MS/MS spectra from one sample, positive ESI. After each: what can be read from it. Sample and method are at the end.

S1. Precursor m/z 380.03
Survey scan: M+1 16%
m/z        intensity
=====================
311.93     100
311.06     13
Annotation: Reads as inorganic or metal-containing ion. It comes off at 1704 s. Energy setting: 35.

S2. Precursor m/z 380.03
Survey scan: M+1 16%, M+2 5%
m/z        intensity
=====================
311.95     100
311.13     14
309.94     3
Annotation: Reads as inorganic or metal-containing ion. This scan alone may not settle the call. It comes off at 1706 s. Energy setting: 35.

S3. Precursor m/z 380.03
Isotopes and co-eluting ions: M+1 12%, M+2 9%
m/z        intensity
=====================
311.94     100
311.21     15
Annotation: Reads as inorganic or metal-containing ion. It comes off at 1710 s. Energy setting: 35.

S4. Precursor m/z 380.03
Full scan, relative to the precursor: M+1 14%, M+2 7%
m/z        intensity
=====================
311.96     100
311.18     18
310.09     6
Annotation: Reads as inorganic or metal-containing ion. This scan alone may not settle the call. It comes off at 1713 s. Energy setting: 35.

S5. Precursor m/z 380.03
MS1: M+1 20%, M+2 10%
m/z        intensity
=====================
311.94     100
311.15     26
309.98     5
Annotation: Reads as inorganic or metal-containing ion. This scan alone may not settle the call. It comes off at 1715 s. Energy setting: 35.

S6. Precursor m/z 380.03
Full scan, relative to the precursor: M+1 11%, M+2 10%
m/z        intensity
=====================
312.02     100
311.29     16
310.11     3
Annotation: Reads as inorganic or metal-containing ion. This scan alone may not settle the call. It comes off at 1717 s. Energy setting: 35.

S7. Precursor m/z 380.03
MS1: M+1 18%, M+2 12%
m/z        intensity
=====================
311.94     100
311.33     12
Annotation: Reads as inorganic or metal-containing ion. It comes off at 1720 s. Energy setting: 35.

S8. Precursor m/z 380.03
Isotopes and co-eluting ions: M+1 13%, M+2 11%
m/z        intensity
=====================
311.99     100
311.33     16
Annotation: Reads as inorganic or metal-containing ion. This scan alone may not settle the call. It comes off at 1727 s. Energy setting: 35.

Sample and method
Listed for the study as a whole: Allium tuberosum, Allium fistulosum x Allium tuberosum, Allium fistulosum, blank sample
MS platform: LTQ-FT (Thermo Fisher Scientific)
Sample metadata: cultivar: Kinumidori; tissue: leaf; organism: Allium tuberosum
Dataset: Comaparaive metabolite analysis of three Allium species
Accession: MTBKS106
